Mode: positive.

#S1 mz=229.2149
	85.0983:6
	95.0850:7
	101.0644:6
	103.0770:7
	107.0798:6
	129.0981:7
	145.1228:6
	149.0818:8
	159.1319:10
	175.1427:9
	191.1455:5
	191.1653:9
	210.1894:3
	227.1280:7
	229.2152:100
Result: The ion is C14H29O2+. A better scan would help confirm this. Eluted at 6.9 min.

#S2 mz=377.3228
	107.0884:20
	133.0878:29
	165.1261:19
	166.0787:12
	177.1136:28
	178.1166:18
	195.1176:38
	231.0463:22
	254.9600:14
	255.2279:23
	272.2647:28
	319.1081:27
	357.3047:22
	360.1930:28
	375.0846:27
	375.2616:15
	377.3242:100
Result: The ion is C21H45O5+. A better scan would help confirm this. Some main peaks are unassigned, so the spectrum may be mixed. Eluted at 7.0 min.

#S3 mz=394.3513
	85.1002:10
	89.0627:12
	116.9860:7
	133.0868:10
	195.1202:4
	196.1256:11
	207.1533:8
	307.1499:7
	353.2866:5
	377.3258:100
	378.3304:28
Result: Ion C21H48NO5+, likely [M+NH4]+ of C21H44O5; structure open. Likely class: Organooxygen compounds. A better scan would help confirm this. Confidence 0.92. Eluted at 7.0 min.
Peaks: 377.3258 C21H45O5+; 85.1002 C6H13+
Ranked candidates for C21H44O5 [M+NH4]+: 0.21 2-[2-[2-(2-tridecoxyethoxy)ethoxy]ethoxy]ethanol, CCCCCCCCCCCCCOCCOCCOCCOCCO; 0.09 2-[2-[2-[2-(11-methyldodecoxy)ethoxy]ethoxy]ethoxy]ethanol, CC(C)CCCCCCCCCCOCCOCCOCCOCCO; 0.03 CCCCCCCCCC(C)CCOCCOCCOCCOCCO (in silico); 0.67 not listed

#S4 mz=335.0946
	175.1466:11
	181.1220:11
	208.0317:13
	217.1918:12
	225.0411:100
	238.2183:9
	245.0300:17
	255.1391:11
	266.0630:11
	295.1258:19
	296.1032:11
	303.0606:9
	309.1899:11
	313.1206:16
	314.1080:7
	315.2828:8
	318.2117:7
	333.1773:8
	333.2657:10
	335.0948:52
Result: Reads as siloxane background ion. A better scan would help confirm this. Confidence 0.93. Eluted at 7.1 min.

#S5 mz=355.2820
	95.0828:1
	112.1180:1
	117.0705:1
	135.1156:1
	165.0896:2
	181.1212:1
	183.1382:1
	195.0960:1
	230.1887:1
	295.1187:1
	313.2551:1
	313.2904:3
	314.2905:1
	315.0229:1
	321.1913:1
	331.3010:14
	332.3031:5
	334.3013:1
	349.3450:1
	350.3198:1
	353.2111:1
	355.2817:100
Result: Ion formula probably C21H39O4+. A better scan would help confirm this. Eluted at 7.0 min.

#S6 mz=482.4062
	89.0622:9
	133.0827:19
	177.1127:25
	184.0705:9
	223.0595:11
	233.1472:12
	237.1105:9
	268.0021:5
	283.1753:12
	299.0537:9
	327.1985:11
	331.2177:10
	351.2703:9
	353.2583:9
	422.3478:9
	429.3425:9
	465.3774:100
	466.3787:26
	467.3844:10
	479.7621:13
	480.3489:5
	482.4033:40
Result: Ion C25H56NO7+, likely [M+NH4]+ of C25H52O7; structure open. Likely class: Organooxygen compounds. A better scan would help confirm this. Confidence 0.82. Eluted at 6.9 min.
Peaks: 482.4033 C25H56NO7+ precursor; 465.3774 C25H53O7+; 422.3478 C22H48NO6+; 283.1753 C12H27O7+
Ranked candidates for C25H52O7 [M+NH4]+: 0.27 CCCCCCCCCCCCCOCCOCCOCCOCCOCCOCCO; 0.12 CC(C)CCCCCCCCCCOCCOCCOCCOCCOCCOCCO; 0.61 not listed

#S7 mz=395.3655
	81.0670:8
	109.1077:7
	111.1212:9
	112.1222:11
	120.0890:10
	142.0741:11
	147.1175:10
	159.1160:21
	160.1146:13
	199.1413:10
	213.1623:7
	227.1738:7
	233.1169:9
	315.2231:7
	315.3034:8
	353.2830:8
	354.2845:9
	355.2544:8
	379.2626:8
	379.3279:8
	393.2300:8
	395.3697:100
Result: The ion is C29H47+. A better scan would help confirm this. Eluted at 7.1 min.

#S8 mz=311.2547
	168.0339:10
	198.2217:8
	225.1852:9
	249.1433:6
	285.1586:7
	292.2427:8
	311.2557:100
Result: Ion formula probably C17H36NaO3+. Another ion of the same compound would help confirm this. Eluted at 7.0 min.

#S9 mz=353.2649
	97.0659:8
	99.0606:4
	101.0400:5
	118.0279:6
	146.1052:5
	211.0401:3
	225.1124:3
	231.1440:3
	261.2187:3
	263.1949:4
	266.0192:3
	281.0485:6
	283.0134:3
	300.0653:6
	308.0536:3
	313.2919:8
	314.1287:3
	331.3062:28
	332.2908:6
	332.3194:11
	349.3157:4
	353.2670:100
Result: The ion is C19H38NaO4+. Another ion of the same compound would help confirm this. Eluted at 7.1 min.

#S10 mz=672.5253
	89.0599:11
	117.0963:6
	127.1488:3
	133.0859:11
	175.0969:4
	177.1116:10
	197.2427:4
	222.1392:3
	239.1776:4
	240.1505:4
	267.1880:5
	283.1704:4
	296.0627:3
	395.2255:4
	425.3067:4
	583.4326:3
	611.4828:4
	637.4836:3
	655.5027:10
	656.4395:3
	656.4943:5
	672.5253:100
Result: Ion formula probably C34H74NO11+. Confidence 0.61. Eluted at 7.2 min.
Peaks: 672.5253 C34H74NO11+ precursor; 656.4943 C33H70NO11+; 655.5027 C34H71O11+; 637.4836 C34H69O10+; 283.1704 C19H23O2+; 240.1505 C17H20O+•; 239.1776 C18H23+; 222.1392 C17H18+•; 177.1116 C8H17O4+; 175.0969 C8H15O4+; 133.0859 C6H13O3+; 127.1488 C9H19+; 89.0599 C4H9O2+

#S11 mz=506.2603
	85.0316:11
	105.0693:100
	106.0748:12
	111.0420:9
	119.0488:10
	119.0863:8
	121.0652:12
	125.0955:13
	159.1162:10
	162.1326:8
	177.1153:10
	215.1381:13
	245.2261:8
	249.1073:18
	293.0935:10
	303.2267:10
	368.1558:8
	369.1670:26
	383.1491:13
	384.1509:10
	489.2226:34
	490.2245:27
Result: Fragments with one fitting formula: 159.1162 C12H15+, 119.0863 C9H11+, 105.0693 C8H9+. Eluted at 6.9 min.

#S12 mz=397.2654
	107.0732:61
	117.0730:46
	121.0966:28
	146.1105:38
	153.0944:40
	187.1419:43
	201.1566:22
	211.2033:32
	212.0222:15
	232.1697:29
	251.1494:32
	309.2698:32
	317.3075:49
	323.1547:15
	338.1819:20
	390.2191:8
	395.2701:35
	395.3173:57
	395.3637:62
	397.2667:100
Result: Neutral losses: SO3 to 317.3075. Fragments with one fitting formula: 121.0966 C4H13N2O2+. Eluted at 7.0 min.

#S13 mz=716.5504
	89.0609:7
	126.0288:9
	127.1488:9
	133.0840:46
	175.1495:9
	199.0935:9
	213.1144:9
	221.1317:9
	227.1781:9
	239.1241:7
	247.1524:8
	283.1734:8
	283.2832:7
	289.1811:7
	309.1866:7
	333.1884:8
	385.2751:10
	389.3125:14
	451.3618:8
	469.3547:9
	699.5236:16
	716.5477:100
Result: Ion formula probably C36H78NO12+. A better scan would help confirm this. Eluted at 7.1 min.

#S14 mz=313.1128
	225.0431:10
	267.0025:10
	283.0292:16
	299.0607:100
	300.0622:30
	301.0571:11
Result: Reads as siloxane background ion. Confidence 0.95. Eluted at 7.1 min.

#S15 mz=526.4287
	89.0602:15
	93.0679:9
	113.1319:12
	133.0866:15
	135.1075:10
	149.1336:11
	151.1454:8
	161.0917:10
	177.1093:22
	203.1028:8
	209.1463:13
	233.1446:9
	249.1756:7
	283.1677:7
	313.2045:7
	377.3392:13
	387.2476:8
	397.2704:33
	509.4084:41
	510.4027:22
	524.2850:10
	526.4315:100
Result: Ion formula probably C27H60NO8+. A better scan would help confirm this. Eluted at 6.9 min.

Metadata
Organism or sample type: Homo sapiens
Mass spectrometer: maXis
Preparation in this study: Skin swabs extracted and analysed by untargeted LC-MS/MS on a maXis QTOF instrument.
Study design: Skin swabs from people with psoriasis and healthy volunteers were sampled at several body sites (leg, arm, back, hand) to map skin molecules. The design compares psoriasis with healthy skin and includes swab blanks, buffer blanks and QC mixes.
Clinical group: psoriasis
Material: skin swab
Title: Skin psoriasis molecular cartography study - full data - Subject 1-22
Tags: Skin, Psoriasis
Accession: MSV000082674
